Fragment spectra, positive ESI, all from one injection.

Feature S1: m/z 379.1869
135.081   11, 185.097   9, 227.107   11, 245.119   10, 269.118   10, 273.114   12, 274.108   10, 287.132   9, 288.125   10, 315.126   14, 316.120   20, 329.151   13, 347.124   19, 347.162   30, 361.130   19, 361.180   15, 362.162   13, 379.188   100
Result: Losses from the precursor: NH3 to 362.162, CH4O to 347.162, C3H9NO2 to 288.125. Small ions: 135.081 C9H11O+. Retention time: 299 s.

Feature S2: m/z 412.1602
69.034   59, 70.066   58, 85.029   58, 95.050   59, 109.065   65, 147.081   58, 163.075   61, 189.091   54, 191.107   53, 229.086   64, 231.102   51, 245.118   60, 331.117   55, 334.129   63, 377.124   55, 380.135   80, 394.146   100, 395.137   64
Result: Composition C19H26NO9+; not identified further. Estimated probability 1.00. Retention time: 289 s.
Peaks: 69.034 C4H5O+; 85.029 C4H5O2+; 95.050 C6H7O+; 109.065 C7H9O+; 147.081 C10H11O+; 163.075 C10H11O2+; 189.091 C12H13O2+; 191.107 C12H15O2+; 229.086 C14H13O3+; 231.102 C14H15O3+; 245.118 C15H17O3+; 331.117 C18H19O6+ (CH7NO3 lost); 334.129 C17H20NO6+ (C2H6O3 lost); 377.124 C19H21O8+ (H2O + NH3 lost); 380.135 C18H22NO8+ (CH4O lost); 395.137 C19H23O9+ (NH3 lost)

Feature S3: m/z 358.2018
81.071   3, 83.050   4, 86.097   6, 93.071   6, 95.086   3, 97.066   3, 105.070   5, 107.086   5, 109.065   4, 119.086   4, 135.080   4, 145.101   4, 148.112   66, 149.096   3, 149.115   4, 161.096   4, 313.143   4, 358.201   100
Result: Best ion formula, uncertain: C21H28NO4+. Estimated probability 0.89. Retention time: 305 s.
Peaks: 81.071 C6H9+; 83.050 C5H7O+; 86.097 C5H12N+; 93.071 C7H9+; 95.086 C7H11+; 97.066 C6H9O+; 105.070 C8H9+; 107.086 C8H11+; 109.065 C7H9O+; 119.086 C9H11+; 135.080 C9H11O+; 145.101 C11H13+; 148.112 C10H14N+; 149.096 C10H13O+; 161.096 C11H13O+; 313.143 C19H21O4+ (C2H7N lost); 358.201 C21H28NO4+ (precursor)

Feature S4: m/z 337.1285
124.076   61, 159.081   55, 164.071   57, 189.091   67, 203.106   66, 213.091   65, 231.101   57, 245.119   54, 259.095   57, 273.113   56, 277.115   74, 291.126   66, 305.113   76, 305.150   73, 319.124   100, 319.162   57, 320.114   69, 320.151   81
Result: Best ion formula, uncertain: C17H21O7+. Estimated probability 0.79. Retention time: 296 s.
Peaks: 159.081 C11H11O+; 189.091 C12H13O2+; 203.106 C13H15O2+; 213.091 C14H13O2+; 231.101 C14H15O3+; 245.119 C15H17O3+ (C2H4O4 lost); 273.113 C16H17O4+ (CH2O2 + H2O lost)

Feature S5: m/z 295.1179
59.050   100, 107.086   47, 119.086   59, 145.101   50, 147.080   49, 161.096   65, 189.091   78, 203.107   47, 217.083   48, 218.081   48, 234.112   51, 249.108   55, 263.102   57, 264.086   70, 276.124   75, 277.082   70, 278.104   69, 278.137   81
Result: Likely formula C15H18O6 ([M+H]+, ion C15H19O6+). Retention time: 306 s.

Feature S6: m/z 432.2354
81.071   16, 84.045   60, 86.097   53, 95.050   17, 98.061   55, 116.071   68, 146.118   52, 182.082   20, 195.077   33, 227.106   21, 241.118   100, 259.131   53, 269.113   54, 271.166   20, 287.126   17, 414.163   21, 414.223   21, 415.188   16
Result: Small ions: 116.071 C5H10NO2+, 98.061 C5H8NO+, 95.050 C6H7O+, 86.097 C5H12N+, 84.045 C4H6NO+, 81.071 C6H9+. Commonly read as 86.097 (leucine or isoleucine immonium), 84.045 (glutamate or glutamine fragment), though other structures fit. Tentative formulas, best first: C19H34N3O8+, score 0.31. Retention time: 304 s.

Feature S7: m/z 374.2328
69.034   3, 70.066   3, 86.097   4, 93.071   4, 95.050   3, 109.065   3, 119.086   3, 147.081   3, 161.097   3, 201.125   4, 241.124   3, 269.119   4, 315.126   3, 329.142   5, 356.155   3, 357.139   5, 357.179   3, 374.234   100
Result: Best ion formula, uncertain: C22H32NO4+. Estimated probability 0.82. Retention time: 301 s.
Peaks: 69.034 C4H5O+; 93.071 C7H9+; 95.050 C6H7O+; 109.065 C7H9O+; 119.086 C9H11+; 147.081 C10H11O+; 161.097 C11H13O+; 241.124 C16H17O2+; 374.234 C22H32NO4+ (precursor)

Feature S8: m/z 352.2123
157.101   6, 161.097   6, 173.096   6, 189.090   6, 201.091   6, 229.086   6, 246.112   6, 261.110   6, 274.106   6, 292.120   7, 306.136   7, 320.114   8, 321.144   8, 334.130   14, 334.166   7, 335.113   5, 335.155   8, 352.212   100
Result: Composition C19H30NO5+; not identified further. Retention time: 290 s.

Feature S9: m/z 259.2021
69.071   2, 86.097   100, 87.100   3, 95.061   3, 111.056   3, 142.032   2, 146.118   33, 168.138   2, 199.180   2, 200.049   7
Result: [M+H]+ of C13H26N2O3; a weak lead is Leu-leu-ome, COC(=O)C(CC(C)C)NC(=O)C(N)CC(C)C or something close to it. Estimated probability 0.51. Retention time: 292 s.
Candidates for C13H26N2O3 [M+H]+, with the chance of each: Leu-leu-ome, COC(=O)C(CC(C)C)NC(=O)C(N)CC(C)C: 51%; not listed: 49%
Peaks: 86.097 C5H12N+; 146.118 C7H16NO2+

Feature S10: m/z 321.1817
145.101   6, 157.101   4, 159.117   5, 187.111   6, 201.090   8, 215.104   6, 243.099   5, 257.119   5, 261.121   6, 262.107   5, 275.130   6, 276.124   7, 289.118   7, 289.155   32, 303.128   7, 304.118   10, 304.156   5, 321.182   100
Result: Best ion formula, uncertain: C17H25N2O4+. A better scan would help confirm this. Estimated probability 0.68. Retention time: 293 s.
Peaks: 145.101 C11H13+; 157.101 C12H13+; 159.117 C12H15+; 187.111 C13H15O+; 215.104 C9H15N2O4+; 257.119 C16H17O3+ (CH8N2O lost); 262.107 C14H16NO4+ (C3H9N lost); 275.130 C16H19O4+ (CH6N2 lost); 276.124 C15H18NO4+ (C2H7N lost); 289.155 C16H21N2O3+ (CH4O lost); 304.156 C17H22NO4+ (NH3 lost); 321.182 C17H25N2O4+ (precursor)

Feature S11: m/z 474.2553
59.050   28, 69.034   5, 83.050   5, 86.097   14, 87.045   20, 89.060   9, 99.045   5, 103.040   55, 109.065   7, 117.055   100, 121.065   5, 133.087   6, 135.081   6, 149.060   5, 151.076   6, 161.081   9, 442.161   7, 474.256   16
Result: Tentatively COC(=O)COCCOCCOCCOCCOCCOCCOCCOCC(=O)O (C19H36O12, [M+NH4]+). A better scan would help confirm this. Estimated probability 0.54. Retention time: 296 s.
Candidates for C19H36O12 [M+NH4]+, with the chance of each: COC(=O)COCCOCCOCCOCCOCCOCCOCCOCC(=O)O: 54%; not listed: 46%
Peaks: 59.050 C3H7O+; 69.034 C4H5O+; 83.050 C5H7O+; 87.045 C4H7O2+; 89.060 C4H9O2+; 99.045 C5H7O2+; 103.040 C4H7O3+; 109.065 C7H9O+; 117.055 C5H9O3+; 121.065 C8H9O+; 135.081 C9H11O+; 149.060 C9H9O2+; 151.076 C9H11O2+; 161.081 C7H13O4+; 474.256 C19H40NO12+ (precursor)

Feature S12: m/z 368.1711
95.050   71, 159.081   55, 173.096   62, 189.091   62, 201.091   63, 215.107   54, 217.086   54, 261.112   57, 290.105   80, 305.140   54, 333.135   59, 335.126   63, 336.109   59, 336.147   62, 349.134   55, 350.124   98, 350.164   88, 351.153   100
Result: Best ion formula, uncertain: C18H26NO7+. Estimated probability 0.53. Retention time: 292 s.
Peaks: 95.050 C6H7O+; 159.081 C11H11O+; 173.096 C12H13O+; 189.091 C12H13O2+; 215.107 C14H15O2+; 217.086 C13H13O3+; 261.112 C15H17O4+; 290.105 C15H16NO5+ (C3H10O2 lost); 305.140 C17H21O5+ (CH5NO2 lost); 333.135 C18H21O6+ (H2O + NH3 lost); 336.147 C17H22NO6+ (CH4O lost)

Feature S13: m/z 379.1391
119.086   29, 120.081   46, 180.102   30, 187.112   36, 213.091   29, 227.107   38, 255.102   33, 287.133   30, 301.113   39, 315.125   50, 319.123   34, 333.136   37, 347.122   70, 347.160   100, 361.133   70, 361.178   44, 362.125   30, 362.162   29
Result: Losses from the precursor: CH2O2 + H2O to 315.125. Small ions: 120.081 C8H10N+, 119.086 C9H11+. Commonly read as 120.081 (phenylalanine immonium), though other structures fit. Retention time: 290 s.

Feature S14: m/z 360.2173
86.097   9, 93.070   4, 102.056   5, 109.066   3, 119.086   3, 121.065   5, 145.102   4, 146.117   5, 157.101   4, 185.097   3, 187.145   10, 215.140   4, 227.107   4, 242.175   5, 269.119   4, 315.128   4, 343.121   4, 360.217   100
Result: Best ion formula, uncertain: C21H30NO4+. Estimated probability 0.51. Retention time: 295 s.
Peaks: 93.070 C7H9+; 109.066 C7H9O+; 119.086 C9H11+; 121.065 C8H9O+; 145.102 C11H13+; 157.101 C12H13+; 185.097 C13H13O+; 227.107 C15H15O2+; 242.175 C13H24NO3+; 360.217 C21H30NO4+ (precursor)

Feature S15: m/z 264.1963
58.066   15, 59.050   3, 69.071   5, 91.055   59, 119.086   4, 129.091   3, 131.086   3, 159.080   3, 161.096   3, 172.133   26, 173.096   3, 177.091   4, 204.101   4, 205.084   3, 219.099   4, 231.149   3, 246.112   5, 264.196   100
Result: Likely formula C16H26NO2 ([M]+, ion C16H26NO2+). Likely class: Benzene and substituted derivatives. Estimated probability 0.87. Retention time: 297 s.
Peaks: 58.066 C3H8N+; 59.050 C3H7O+; 69.071 C5H9+; 91.055 C7H7+; 119.086 C9H11+; 129.091 C7H13O2+; 131.086 C10H11+; 161.096 C11H13O+; 172.133 C9H18NO2+ (C7H8 lost); 177.091 C11H13O2+ (C5H13N lost); 264.196 C16H26NO2+ (precursor)

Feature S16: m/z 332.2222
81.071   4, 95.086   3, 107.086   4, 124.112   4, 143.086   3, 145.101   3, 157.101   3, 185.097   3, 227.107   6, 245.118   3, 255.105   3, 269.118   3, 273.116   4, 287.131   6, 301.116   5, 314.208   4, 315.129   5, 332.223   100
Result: Best ion formula, uncertain: C20H30NO3+. Estimated probability 0.84. Retention time: 298 s.
Peaks: 81.071 C6H9+; 95.086 C7H11+; 107.086 C8H11+; 143.086 C11H11+; 145.101 C11H13+; 157.101 C12H13+; 185.097 C13H13O+; 245.118 C15H17O3+ (C5H13N lost); 332.223 C20H30NO3+ (precursor)

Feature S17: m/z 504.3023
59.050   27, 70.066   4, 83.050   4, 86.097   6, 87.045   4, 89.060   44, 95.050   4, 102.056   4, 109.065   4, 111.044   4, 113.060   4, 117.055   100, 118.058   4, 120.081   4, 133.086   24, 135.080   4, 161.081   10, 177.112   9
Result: Likely COC(=O)COCCOCCOCCOCCOCCOCCOCCOCCOCCO (C21H42O12, [M+NH4]+). Estimated probability 0.75. Retention time: 293 s.
Candidates for C21H42O12 [M+NH4]+, with the chance of each: COC(=O)COCCOCCOCCOCCOCCOCCOCCOCCOCCO: 75%; not listed: 25%
Peaks: 59.050 C3H7O+; 83.050 C5H7O+; 87.045 C4H7O2+; 89.060 C4H9O2+ (piece *CCOCCO); 109.065 C7H9O+; 111.044 C6H7O2+; 117.055 C5H9O3+; 161.081 C7H13O4+; 177.112 C8H17O4+ (piece *CCOCCOCCOCCO)

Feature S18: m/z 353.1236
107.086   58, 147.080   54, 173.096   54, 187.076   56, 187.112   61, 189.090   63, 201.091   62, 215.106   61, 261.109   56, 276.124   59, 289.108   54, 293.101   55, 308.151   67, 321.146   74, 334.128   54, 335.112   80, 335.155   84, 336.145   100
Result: Likely formula C17H20O8 ([M+H]+, ion C17H21O8+). Estimated probability 0.86. Retention time: 299 s.
Peaks: 107.086 C8H11+; 147.080 C10H11O+; 173.096 C12H13O+; 187.076 C12H11O2+; 187.112 C13H15O+; 201.091 C13H13O2+; 215.106 C14H15O2+; 289.108 C16H17O5+ (CH2O2 + H2O lost); 335.112 C17H19O7+ (H2O lost)

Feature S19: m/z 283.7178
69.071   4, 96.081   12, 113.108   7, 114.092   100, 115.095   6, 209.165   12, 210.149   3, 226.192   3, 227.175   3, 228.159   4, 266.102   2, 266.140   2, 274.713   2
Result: Unassigned. Retention time: 290 s.

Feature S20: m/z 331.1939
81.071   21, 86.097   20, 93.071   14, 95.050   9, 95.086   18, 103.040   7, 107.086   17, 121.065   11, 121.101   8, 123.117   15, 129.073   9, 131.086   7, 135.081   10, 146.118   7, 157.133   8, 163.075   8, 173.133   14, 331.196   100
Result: Small ions: 173.133 C13H17+, 131.086 C10H11+, 123.117 C9H15+, 107.086 C8H11+, 103.040 C4H7O3+, 95.086 C7H11+, 95.050 C6H7O+, 93.071 C7H9+, 86.097 C5H12N+, 81.071 C6H9+. Commonly read as 86.097 (leucine or isoleucine immonium), though other structures fit. Retention time: 301 s.

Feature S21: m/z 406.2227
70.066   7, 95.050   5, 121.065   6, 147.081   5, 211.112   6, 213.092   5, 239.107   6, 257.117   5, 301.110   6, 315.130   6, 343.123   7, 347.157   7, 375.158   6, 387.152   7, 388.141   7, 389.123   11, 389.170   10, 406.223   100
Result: Composition C22H32NO6+; not identified further. Retention time: 290 s.

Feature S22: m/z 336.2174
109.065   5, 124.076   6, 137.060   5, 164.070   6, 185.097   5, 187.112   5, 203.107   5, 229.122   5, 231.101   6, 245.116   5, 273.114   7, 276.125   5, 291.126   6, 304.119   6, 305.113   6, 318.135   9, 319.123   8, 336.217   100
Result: Best ion formula, uncertain: C19H30NO4+. Retention time: 299 s.

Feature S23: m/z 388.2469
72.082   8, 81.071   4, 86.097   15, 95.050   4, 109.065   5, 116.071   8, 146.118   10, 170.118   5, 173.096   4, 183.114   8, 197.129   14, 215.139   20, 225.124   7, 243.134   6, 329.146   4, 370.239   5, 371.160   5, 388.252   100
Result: Small ions: 170.118 C9H16NO2+, 116.071 C5H10NO2+, 95.050 C6H7O+, 86.097 C5H12N+, 81.071 C6H9+, 72.082 C4H10N+. Commonly read as 86.097 (leucine or isoleucine immonium), though other structures fit. Retention time: 305 s.

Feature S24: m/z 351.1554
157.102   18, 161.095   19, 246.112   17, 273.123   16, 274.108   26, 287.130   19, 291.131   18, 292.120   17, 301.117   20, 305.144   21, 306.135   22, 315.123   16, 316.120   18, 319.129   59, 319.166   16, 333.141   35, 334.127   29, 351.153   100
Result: Losses from the precursor: CH4O to 319.129, H2O + NH3 to 316.120, CH3NO to 306.135. Small ions: 157.102 C12H13+. Retention time: 290 s.

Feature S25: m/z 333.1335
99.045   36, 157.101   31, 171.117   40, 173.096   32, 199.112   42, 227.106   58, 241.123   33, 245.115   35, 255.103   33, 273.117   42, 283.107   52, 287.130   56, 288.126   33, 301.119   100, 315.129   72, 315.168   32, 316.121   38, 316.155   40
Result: Losses from the precursor: CH2O2 to 287.130, C6H8O6 to 157.101. Small ions: 171.117 C13H15+, 157.101 C12H13+, 99.045 C5H7O2+. Retention time: 288 s.

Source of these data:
Listed for the study as a whole: Synechococcus, environmental samples
Acquired on: Q Exactive
Sample: material: marine DOM; method: Pos mode, MS2
Dataset: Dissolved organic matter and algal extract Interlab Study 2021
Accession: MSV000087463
